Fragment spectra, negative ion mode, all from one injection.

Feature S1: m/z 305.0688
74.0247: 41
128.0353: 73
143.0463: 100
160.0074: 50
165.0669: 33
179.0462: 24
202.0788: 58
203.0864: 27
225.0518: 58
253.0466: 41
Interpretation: Likely multiply charged ion. Another ion of the same compound would help confirm this. Estimated probability 0.90. The spectrum may be mixed. RT = 6.0 min Energy setting: 30.

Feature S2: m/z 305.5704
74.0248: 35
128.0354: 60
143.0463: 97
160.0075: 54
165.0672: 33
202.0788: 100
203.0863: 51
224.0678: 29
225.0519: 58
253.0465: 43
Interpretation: Fragments with one fitting formula: 74.0248 C2H4NO2-. No confident formula. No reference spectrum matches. The spectrum may be mixed. RT = 6.1 min Energy setting: 30.

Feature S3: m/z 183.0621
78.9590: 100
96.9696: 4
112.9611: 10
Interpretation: Likely formula C5H14NO4P ([M-H]-, ion C5H13NO4P-). What was isolated is the M+1 isotope of that ion. Estimated probability 0.90. The spectrum may be mixed. RT = 6.1 min Energy setting: 30.

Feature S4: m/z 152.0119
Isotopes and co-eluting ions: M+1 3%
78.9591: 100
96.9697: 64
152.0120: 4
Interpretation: Likely formula C3H8NO4P ([M-H]-, ion C3H7NO4P-). Estimated probability 0.87. RT = 6.1 min Energy setting: 30.
Assigned peaks: 152.0120: C3H7NO4P- (precursor); 96.9697: H2O4P- (loss of C3H5N); 78.9591: O3P- (loss of C3H7NO)

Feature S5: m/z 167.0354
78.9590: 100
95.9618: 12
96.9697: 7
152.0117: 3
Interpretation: Likely inorganic or metal-containing ion. Estimated probability 0.65. RT = 6.1 min Energy setting: 30.

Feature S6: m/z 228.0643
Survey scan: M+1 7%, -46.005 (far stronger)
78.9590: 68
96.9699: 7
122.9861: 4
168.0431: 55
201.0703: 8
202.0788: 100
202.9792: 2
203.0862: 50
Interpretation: Ion formula C6H15NO6P-; adduct and structure open. Much of the strong signal is not assigned to this ion. RT = 6.1 min Energy setting: 30.

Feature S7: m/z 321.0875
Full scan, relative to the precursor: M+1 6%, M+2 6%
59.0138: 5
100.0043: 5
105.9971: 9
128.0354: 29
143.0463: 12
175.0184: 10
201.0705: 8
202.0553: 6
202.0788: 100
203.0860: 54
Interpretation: Fragments with one fitting formula: 143.0463 C5H7N2O3-, 128.0354 C5H6NO3-, 59.0138 C2H3O2-. Formula candidates: C18H13N2O4- 0.29. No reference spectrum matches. RT = 6.1 min Energy setting: 30.

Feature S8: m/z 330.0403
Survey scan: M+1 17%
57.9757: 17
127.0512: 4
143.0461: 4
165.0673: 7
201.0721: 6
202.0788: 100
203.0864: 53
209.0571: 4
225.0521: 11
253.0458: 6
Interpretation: Tentative composition C11H12N3O7S-. The call may need more than this one scan. Much of the strong signal is not assigned to this ion. RT = 6.2 min Energy setting: 30.

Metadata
MS platform: Thermo Orbitrap Exploris 120
Study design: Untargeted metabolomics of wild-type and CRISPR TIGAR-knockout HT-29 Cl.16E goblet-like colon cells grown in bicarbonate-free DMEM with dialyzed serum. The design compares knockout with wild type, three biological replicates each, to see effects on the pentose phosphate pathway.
Sample: run type: pooled QC; chromatography: HILIC; ACQUITY UPLC BEH Amide (150 x 2.1 mm, 1.7 μm); material: Tumor cells
Project: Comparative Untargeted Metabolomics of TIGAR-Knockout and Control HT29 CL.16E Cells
